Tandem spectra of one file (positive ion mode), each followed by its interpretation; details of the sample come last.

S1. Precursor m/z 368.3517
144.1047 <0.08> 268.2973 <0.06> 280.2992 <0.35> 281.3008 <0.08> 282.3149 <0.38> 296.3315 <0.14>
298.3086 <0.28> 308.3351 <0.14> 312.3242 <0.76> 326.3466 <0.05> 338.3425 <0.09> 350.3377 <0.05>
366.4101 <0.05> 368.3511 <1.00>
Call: Best ion formula, uncertain: C23H46NO2+. A better scan would help confirm this. Elutes at 518 s.

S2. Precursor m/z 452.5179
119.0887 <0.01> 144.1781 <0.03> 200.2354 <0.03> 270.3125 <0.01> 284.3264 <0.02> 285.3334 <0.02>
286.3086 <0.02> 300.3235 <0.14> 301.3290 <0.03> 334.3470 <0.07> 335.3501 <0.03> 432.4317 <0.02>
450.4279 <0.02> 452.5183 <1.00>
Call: Best ion formula, uncertain: C31H66N+. A better scan would help confirm this. Elutes at 523 s.

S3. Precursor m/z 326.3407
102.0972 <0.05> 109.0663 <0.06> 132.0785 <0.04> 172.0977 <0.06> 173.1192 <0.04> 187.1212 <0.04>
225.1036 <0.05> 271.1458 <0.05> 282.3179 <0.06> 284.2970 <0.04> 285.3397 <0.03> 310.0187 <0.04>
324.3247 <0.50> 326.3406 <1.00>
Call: Best ion formula, uncertain: C21H44NO+. Elutes at 529 s.

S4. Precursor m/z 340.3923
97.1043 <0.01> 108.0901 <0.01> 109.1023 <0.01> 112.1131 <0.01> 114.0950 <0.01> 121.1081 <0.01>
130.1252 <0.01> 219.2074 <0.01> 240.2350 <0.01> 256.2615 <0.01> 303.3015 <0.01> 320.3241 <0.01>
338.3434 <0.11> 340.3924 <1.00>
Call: Low-mass fragments fit 112.1131 C7H14N+, 109.1023 C8H13+. Formula: undetermined. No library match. Elutes at 530 s.

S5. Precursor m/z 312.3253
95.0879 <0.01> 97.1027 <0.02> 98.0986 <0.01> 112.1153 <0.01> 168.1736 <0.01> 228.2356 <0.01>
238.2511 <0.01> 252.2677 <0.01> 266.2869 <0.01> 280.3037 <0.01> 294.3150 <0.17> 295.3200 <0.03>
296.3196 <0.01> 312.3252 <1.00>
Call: Ion C20H42NO+, likely [M+H]+ of C20H41NO; structure open. Estimated probability 0.89. Elutes at 534 s.
Fragment ions: m/z 312.3252 precursor; m/z 294.3150 C20H40N+ loss of H2O; m/z 266.2869 C18H36N+ loss of C2H6O; m/z 252.2677 C17H34N+ loss of C3H8O

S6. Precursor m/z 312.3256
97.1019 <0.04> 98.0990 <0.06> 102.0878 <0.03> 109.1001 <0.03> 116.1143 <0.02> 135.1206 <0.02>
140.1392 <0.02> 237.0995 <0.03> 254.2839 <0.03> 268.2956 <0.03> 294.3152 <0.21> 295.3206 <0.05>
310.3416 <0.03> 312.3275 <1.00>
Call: Ion C20H42NO+, likely [M+H]+ of C20H41NO; structure open. Elutes at 535 s.

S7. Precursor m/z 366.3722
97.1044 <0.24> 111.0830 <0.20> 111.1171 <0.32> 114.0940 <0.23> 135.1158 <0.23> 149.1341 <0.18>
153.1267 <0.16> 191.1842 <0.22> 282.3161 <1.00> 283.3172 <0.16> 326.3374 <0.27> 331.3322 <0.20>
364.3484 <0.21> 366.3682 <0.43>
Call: Likely the lipid FA 24:1 amide (C24H47NO, [M+H]+). Elutes at 535 s.

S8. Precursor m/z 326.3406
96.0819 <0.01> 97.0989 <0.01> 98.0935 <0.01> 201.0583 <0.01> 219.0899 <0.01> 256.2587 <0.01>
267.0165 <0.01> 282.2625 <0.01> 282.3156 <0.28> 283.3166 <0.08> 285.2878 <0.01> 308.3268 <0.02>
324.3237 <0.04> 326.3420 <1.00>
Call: Best ion formula, uncertain: C21H44NO+. A better scan would help confirm this. Estimated probability 0.82. Elutes at 541 s.
Fragment ions: m/z 326.3420 precursor; m/z 282.3156 C19H40N+ loss of C2H4O

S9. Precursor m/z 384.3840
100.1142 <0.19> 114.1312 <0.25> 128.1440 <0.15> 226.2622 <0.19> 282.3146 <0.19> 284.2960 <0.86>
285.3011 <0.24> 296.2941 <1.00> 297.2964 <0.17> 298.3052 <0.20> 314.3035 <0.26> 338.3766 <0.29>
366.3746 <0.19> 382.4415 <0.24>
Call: Ion formula C24H50NO2+; adduct and structure open. Elutes at 543 s.

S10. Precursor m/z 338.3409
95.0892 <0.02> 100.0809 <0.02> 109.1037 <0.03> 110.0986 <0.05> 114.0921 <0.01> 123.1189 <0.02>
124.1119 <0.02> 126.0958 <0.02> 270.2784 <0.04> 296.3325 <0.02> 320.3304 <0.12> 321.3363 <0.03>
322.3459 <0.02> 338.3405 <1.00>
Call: Best ion formula, uncertain: C22H44NO+. Estimated probability 0.89. Elutes at 544 s.
Fragment ions: m/z 338.3405 precursor; m/z 320.3304 C22H42N+ loss of H2O; m/z 296.3325 C20H42N+ loss of C2H2O; m/z 270.2784 C17H36NO+ loss of C5H8; m/z 124.1119 C8H14N+; m/z 114.0921 C6H12NO+

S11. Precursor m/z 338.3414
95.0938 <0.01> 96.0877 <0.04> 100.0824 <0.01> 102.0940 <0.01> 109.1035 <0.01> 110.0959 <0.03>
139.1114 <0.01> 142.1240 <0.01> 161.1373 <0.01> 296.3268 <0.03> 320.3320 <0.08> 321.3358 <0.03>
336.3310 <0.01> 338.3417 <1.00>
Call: Best ion formula, uncertain: C22H44NO+. Elutes at 545 s.

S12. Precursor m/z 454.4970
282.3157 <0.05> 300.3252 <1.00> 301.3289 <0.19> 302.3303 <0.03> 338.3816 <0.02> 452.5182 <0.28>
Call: Best ion formula, uncertain: C30H64NO+. Estimated probability 0.81. Elutes at 546 s.
Fragment ions: m/z 300.3252 C19H42NO+ loss of C11H22; m/z 282.3157 C19H40N+ loss of C11H24O

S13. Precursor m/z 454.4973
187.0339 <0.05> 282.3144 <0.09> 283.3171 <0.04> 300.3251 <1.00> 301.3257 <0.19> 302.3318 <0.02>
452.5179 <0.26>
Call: Best ion formula, uncertain: C30H64NO+. Estimated probability 0.81. Elutes at 547 s.
Fragment ions: m/z 300.3251 C19H42NO+ loss of C11H22

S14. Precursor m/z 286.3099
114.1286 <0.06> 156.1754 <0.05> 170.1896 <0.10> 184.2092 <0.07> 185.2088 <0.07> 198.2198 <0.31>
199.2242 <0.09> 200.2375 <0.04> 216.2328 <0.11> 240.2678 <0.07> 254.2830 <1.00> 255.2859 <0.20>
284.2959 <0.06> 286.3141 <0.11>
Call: Ion formula C18H40NO+; adduct and structure open. A better scan would help confirm this. Elutes at 547 s.

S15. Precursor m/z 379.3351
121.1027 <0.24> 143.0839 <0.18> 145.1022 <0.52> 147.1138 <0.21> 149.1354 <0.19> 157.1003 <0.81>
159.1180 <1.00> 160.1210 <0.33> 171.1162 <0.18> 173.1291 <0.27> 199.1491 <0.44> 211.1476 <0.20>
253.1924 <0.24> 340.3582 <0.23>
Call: Ion formula C28H43+; adduct and structure open. A better scan would help confirm this. Elutes at 550 s.

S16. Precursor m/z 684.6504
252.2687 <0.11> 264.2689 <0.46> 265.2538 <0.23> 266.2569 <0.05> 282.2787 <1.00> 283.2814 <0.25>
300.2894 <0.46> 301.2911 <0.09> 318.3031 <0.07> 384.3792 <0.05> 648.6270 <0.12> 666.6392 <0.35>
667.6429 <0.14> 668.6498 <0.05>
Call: Tentatively the lipid Cer 42:0;O4 (C42H85NO5, [M+H]+). Estimated probability 0.53. Elutes at 552 s.
Fragment ions: m/z 666.6392 C42H84NO4+ loss of H2O; m/z 648.6270 C42H82NO3+ loss of 2 H2O; m/z 318.3031 C18H40NO3+; m/z 300.2894 C18H38NO2+; m/z 282.2787 C18H36NO+; m/z 265.2538 C18H33O+; m/z 264.2689 C18H34N+; m/z 252.2687 C17H34N+

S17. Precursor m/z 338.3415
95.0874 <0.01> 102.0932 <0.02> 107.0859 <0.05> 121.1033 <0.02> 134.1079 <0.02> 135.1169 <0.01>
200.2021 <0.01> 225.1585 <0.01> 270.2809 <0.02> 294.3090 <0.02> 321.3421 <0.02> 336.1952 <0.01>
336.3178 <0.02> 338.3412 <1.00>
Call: Best ion formula, uncertain: C22H44NO+. A better scan would help confirm this. Elutes at 552 s.

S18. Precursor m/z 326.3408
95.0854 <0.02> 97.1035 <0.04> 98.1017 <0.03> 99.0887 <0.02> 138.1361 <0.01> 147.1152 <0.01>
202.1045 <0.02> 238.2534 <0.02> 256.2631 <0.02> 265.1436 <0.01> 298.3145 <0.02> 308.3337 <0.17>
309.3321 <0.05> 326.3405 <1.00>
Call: Best ion formula, uncertain: C21H44NO+. Estimated probability 0.87. Elutes at 553 s.
Fragment ions: m/z 326.3405 precursor; m/z 308.3337 C21H42N+ loss of H2O; m/z 256.2631 C16H34NO+ loss of C5H10; m/z 238.2534 C16H32N+ loss of C5H12O; m/z 95.0854 C7H11+

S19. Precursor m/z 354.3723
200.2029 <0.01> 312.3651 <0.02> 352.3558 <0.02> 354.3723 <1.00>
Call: Ion C23H48NO+, likely [M+H]+ of C23H47NO; structure open. Estimated probability 0.97. Elutes at 557 s.
Fragment ions: m/z 354.3723 precursor; m/z 312.3651 C21H46N+ loss of C2H2O; m/z 200.2029 C12H26NO+ loss of C11H22
Chance of each structure for C23H47NO [M+H]+: N-undecyldodecanamide, CCCCCCCCCCCNC(=O)CCCCCCCCCCC: 0.05; CCCCCCCCCCCCCCCCCCCCCNC(C)=O (in silico): 0.05; N-icosyl-N-methylacetamide, CCCCCCCCCCCCCCCCCCCCN(C)C(C)=O: 0.03; not listed: 0.87

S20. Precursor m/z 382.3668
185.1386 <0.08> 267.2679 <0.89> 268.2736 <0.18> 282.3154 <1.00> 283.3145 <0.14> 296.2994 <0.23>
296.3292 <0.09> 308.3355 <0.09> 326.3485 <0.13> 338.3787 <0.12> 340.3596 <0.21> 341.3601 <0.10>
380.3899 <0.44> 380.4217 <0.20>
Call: Best ion formula, uncertain: C24H48NO2+. Estimated probability 0.83. Elutes at 558 s.
Fragment ions: m/z 340.3596 C22H46NO+ loss of C2H2O; m/z 338.3787 C23H48N+ loss of CO2; m/z 282.3154 C19H40N+ loss of C5H8O2; m/z 267.2679 C18H35O+ loss of C6H13NO

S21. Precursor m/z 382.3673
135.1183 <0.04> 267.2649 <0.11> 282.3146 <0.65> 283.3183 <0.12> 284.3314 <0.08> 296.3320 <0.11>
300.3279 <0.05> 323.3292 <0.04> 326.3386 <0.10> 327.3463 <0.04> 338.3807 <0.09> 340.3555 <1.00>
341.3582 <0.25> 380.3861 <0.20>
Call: Ion formula C24H48NO2+; adduct and structure open. A better scan would help confirm this. Elutes at 560 s.

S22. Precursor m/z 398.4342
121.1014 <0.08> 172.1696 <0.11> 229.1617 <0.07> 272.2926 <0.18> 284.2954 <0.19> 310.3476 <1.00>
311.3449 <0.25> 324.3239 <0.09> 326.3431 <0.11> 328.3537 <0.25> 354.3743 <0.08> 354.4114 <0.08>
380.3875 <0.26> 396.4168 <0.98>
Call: Best ion formula, uncertain: C26H56NO+. Elutes at 560 s.

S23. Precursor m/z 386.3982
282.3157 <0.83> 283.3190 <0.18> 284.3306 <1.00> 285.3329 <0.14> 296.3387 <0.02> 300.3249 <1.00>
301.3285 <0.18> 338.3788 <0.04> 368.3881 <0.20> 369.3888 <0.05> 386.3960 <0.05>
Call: Ion C24H52NO2+, likely [M+H]+ of C24H51NO2; structure open. Estimated probability 0.72. Elutes at 561 s.
Fragment ions: m/z 368.3881 C24H50NO+ loss of H2O; m/z 284.3306 C19H42N+ loss of C5H10O2; m/z 282.3157 C19H40N+ loss of C5H12O2

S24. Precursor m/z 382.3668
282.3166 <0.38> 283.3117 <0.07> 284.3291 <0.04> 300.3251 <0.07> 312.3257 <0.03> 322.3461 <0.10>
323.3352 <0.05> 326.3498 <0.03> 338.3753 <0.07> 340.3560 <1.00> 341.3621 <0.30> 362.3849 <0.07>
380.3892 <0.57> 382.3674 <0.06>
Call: Ion formula C24H48NO2+; adduct and structure open. A better scan would help confirm this. Elutes at 562 s.

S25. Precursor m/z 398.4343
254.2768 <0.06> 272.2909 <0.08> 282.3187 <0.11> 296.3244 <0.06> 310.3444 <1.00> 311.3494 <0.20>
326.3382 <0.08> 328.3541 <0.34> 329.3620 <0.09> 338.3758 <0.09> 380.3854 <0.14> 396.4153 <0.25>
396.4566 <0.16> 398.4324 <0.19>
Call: Best ion formula, uncertain: C26H56NO+. A better scan would help confirm this. Elutes at 564 s.

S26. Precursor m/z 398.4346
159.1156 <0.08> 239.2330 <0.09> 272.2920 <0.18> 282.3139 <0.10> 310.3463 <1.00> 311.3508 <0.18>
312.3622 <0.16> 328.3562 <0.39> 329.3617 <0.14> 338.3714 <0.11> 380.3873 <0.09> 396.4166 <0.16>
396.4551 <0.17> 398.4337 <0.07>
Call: Best ion formula, uncertain: C26H56NO+. Elutes at 565 s.

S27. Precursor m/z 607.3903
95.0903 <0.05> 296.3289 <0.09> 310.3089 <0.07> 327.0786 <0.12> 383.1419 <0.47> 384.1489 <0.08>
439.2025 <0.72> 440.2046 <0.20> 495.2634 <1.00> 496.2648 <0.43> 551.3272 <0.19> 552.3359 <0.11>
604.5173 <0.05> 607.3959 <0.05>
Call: Best ion formula, uncertain: C38H56O4P+. A better scan would help confirm this. Elutes at 574 s.

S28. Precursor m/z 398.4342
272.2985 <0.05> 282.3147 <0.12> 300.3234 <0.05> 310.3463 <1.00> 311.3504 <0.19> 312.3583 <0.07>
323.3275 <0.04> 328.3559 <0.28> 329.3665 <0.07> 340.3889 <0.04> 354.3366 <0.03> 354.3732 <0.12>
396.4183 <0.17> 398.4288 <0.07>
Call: Ion formula C26H56NO+; adduct and structure open. A better scan would help confirm this. Estimated probability 0.92. Elutes at 576 s.
Fragment ions: m/z 354.3732 C23H48NO+ loss of C3H8; m/z 310.3463 C21H44N+ loss of C5H12O; m/z 282.3147 C19H40N+ loss of C7H16O

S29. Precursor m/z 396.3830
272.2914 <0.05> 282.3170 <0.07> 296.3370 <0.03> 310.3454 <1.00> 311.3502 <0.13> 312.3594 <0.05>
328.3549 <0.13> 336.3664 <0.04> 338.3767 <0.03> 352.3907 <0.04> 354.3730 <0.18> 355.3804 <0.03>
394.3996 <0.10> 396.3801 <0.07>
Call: Best ion formula, uncertain: C25H50NO2+. A better scan would help confirm this. Elutes at 577 s.

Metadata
Organism or sample type: Trachymyrmex septentrionalis fungus garden
Mass spectrometer: maXis
Extract: dichloromethane:methanol 2:1
Material: fungus garden
Method: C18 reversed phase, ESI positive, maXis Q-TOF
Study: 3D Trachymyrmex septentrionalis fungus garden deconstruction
